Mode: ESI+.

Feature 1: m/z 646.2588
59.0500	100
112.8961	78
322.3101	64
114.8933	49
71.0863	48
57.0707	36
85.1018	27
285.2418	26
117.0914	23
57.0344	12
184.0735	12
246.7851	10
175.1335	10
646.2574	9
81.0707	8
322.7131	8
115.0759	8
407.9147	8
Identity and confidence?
Low-mass fragments fit 117.0914 C6H13O2+, 115.0759 C6H11O2+, 85.1018 C6H13+, 81.0707 C6H9+, 71.0863 C5H11+. tR 22.4 min.

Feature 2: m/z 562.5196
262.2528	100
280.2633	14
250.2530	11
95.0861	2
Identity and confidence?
Ion formula C36H68NO3+; adduct and structure open. tR 22.4 min.

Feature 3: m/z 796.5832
184.0735	100	C5H15NO4P+
162.9558	23
86.0970	21	C5H12N+
185.0770	3
575.5030	2
Which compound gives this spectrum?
Best ion formula, uncertain: C45H83NO8P+. tR 22.4 min.

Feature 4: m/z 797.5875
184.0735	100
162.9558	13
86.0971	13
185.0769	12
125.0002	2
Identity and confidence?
Best ion formula, uncertain: C45H83NO8P+. tR 22.5 min.

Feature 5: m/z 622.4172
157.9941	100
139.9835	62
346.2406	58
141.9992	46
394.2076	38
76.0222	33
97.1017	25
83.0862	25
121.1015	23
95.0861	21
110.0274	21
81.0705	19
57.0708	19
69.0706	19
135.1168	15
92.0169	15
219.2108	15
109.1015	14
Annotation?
Low-mass fragments fit 135.1168 C10H15+, 121.1015 C9H13+, 109.1015 C8H13+, 97.1017 C7H13+, 95.0861 C7H11+, 83.0862 C6H11+, 81.0705 C6H9+, 69.0706 C5H9+. tR 22.6 min.

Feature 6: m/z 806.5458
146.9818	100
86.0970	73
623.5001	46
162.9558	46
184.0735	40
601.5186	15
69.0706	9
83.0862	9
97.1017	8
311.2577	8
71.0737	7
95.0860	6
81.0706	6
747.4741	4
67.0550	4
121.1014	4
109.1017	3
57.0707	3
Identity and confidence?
Low-mass fragments fit 97.1017 C7H13+, 95.0860 C7H11+, 86.0970 C5H12N+, 83.0862 C6H11+, 81.0706 C6H9+, 69.0706 C5H9+. tR 22.7 min.

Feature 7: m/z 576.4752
95.0862	100	C7H11+
81.0705	94	C6H9+
109.1017	81	C8H13+
69.0707	72	C5H9+
97.1018	69	C7H13+
83.0862	66	C6H11+
67.0551	64	C5H7+
112.8962	50
57.0708	47	C4H9+
114.8934	46
262.2531	40	C18H32N+
55.0551	24	C4H7+
135.1168	21	C10H15+
123.1172	20	C9H15+
93.0703	19	C7H9+
121.1016	18	C9H13+
149.1325	18	C11H17+
107.0860	16	C8H11+
What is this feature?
Tentatively the lipid Cer 34:1;O2 (C34H67NO3, [M+K]+). Another ion of the same compound would help confirm this. tR 22.7 min.

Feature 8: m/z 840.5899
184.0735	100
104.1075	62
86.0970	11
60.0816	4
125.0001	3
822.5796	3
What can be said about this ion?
Low-mass fragments fit 104.1075 C5H14NO+, 86.0970 C5H12N+. Commonly read as 104.1075 (choline), though other structures fit. tR 22.7 min.

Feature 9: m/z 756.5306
184.0734	100
162.9558	29	C2H5KO4P+
86.0970	26	C5H12N+
185.0768	9
97.1017	4	C7H13+
186.0776	3
69.0706	3
83.0862	3
697.4554	2
535.5082	2
Best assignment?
Tentatively the lipid PC O-32:1 (C40H80NO7P, [M+K]+). Another ion of the same compound would help confirm this. tR 22.7 min.

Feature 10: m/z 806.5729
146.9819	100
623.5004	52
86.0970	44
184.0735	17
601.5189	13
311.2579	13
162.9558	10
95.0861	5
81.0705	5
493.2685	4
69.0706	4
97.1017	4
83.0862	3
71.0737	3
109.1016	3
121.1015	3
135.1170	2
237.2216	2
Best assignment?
Low-mass fragments fit 95.0861 C7H11+, 86.0970 C5H12N+. tR 22.7 min.

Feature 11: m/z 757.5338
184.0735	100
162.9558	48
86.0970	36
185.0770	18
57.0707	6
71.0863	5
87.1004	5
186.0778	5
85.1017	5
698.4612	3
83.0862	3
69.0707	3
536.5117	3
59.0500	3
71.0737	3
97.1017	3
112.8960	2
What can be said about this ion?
Low-mass fragments fit 86.0970 C5H12N+, 71.0863 C5H11+. tR 22.8 min.

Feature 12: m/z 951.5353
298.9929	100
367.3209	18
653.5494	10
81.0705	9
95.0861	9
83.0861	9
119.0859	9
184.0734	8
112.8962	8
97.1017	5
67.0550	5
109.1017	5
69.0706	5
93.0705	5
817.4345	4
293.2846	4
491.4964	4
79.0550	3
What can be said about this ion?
Best ion formula, uncertain: C49H85KO13P+. Another ion of the same compound would help confirm this. tR 23.0 min.

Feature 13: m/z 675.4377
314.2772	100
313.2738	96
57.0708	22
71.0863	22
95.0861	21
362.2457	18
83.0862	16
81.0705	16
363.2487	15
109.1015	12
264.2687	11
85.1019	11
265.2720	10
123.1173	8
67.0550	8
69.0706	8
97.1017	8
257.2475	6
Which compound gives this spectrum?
Low-mass fragments fit 123.1173 C9H15+, 109.1015 C8H13+, 97.1017 C7H13+, 95.0861 C7H11+, 85.1019 C6H13+, 83.0862 C6H11+, 81.0705 C6H9+, 71.0863 C5H11+, 69.0706 C5H9+, 67.0550 C5H7+. tR 23.0 min.

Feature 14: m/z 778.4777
179.9824	100	C2H8KNO4P+
136.9402	23
184.0735	20
168.0788	16
161.9719	8	C2H6KNO3P+
112.8962	8
341.3041	7
599.5034	5
59.0500	5	C3H7O+
57.0708	3
71.0863	3
95.0862	3
What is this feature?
Tentatively the lipid PE 36:4 (C41H74NO8P, [M+K]+). Another ion of the same compound would help confirm this. tR 23.0 min.

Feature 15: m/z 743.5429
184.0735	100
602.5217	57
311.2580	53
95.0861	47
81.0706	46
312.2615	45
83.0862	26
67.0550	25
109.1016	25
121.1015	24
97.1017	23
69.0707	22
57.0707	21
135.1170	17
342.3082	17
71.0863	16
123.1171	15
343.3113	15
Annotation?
Low-mass fragments fit 135.1170 C10H15+, 123.1171 C9H15+, 121.1015 C9H13+, 109.1016 C8H13+, 97.1017 C7H13+, 95.0861 C7H11+, 83.0862 C6H11+, 81.0706 C6H9+, 71.0863 C5H11+, 69.0707 C5H9+, 67.0550 C5H7+. tR 23.1 min.

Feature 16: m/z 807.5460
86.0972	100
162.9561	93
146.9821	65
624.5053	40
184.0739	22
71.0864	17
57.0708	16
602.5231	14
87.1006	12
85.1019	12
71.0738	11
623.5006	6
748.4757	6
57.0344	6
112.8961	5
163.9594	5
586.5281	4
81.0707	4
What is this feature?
Low-mass fragments fit 86.0972 C5H12N+, 85.1019 C6H13+, 71.0864 C5H11+. tR 23.2 min.

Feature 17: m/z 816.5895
184.0739	100
104.1077	59	C5H14NO+
146.9821	22	C2H5NaO4P+
86.0972	21	C5H12N+
633.5235	8
69.0707	7	C5H9+
83.0863	6	C6H11+
97.1019	6	C7H13+
125.0004	5
532.1640	5
60.0817	4	C3H10N+
57.0708	4
111.1174	3
71.0863	3
757.5148	3
217.9385	3
156.8856	3
540.2265	3
What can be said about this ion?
Best ion formula, uncertain: C46H84NNaO7P+. tR 23.2 min.

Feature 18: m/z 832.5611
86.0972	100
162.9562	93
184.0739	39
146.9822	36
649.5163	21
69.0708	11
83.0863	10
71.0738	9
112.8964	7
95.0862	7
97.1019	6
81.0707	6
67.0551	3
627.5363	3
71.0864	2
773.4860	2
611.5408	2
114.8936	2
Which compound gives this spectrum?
Low-mass fragments fit 97.1019 C7H13+, 95.0862 C7H11+, 86.0972 C5H12N+, 83.0863 C6H11+, 81.0707 C6H9+. tR 23.2 min.

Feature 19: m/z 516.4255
355.2842	100
127.1120	93	C8H15O+
57.0708	76	C4H9+
327.2528	57
155.1432	33	C10H19O+
109.1014	19	C8H13+
81.0706	19	C6H9+
95.0860	16	C7H11+
71.0863	15	C5H11+
112.8961	14
67.0551	10	C5H7+
85.1018	9	C6H13+
114.8934	8
137.1326	8	C10H17+
236.7994	3
351.8473	2
Which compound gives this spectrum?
Ion formula C29H58NO6+; adduct and structure open. tR 23.2 min.

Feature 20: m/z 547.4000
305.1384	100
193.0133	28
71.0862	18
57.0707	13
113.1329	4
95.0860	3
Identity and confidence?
Ion formula C33H55O6+; adduct and structure open. tR 23.3 min.

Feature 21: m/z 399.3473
111.0445	100	C6H7O2+
129.0549	94	C6H9O3+
71.0862	81	C5H11+
101.0602	72	C5H9O2+
85.1018	37	C6H13+
296.2947	35
147.0652	34	C6H11O4+
57.0707	33	C4H9+
66.8910	12
109.1015	10	C8H13+
125.0964	7	C8H13O+
55.0551	7	C4H7+
83.0497	6	C5H7O+
67.0550	6	C5H7+
83.0861	6	C6H11+
81.0705	6	C6H9+
97.1017	5	C7H13+
353.3202	5
Best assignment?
Likely formula C24H46O4 ([M+H]+, ion C24H47O4+). tR 23.3 min.
Ranked candidates for C24H46O4 [M+H]+: bis(7-methyloctyl) hexanedioate, CC(C)CCCCCCOC(=O)CCCCC(=O)OCCCCCCC(C)C, p=0.16; dinonyl hexanedioate, CCCCCCCCCOC(=O)CCCCC(=O)OCCCCCCCCC, p=0.03; none of these, p=0.81

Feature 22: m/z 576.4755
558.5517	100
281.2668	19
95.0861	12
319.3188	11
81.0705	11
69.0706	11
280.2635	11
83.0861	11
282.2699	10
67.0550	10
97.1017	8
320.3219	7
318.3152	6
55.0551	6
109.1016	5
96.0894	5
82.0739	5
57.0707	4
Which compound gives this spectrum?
Ion formula C34H67KNO3+; adduct and structure open. Another ion of the same compound would help confirm this. Some main peaks are unassigned, so the spectrum may be mixed. tR 23.4 min.

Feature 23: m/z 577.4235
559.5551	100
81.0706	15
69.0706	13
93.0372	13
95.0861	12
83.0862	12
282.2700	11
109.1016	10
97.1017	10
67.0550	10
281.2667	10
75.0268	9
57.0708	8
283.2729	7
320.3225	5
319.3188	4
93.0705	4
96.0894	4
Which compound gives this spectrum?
Low-mass fragments fit 109.1016 C8H13+, 97.1017 C7H13+, 95.0861 C7H11+, 83.0862 C6H11+, 81.0706 C6H9+, 69.0706 C5H9+, 67.0550 C5H7+. tR 23.4 min.

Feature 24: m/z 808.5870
184.0735	100
86.0970	36	C5H12N+
162.9558	25
146.9818	21	C2H5NaO4P+
625.5156	6
603.5344	5	C37H72NaO4+
83.0861	4
97.1017	3
71.0737	3
69.0706	2
125.0002	2
71.0863	2
95.0860	2
Annotation?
Best ion formula, uncertain: C44H84NNaO8P+. tR 23.5 min.

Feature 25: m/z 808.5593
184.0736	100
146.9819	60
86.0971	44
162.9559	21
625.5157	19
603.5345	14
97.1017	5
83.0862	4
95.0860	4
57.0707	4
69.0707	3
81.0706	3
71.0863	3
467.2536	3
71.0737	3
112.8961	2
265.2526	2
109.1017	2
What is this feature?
Low-mass fragments fit 97.1017 C7H13+, 86.0971 C5H12N+. tR 23.5 min.

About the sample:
Organism listed for the study: Bathymodiolus antarcticus|1684310
Instrument: Q Exactive
Preparation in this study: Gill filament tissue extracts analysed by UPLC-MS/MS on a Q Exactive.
Material: gill filament
Project: MetaboLights MTBLS746 - GNPS Spatial metabolomics of in situ, host-microbe interactions (UPLC-MS/MS assay)
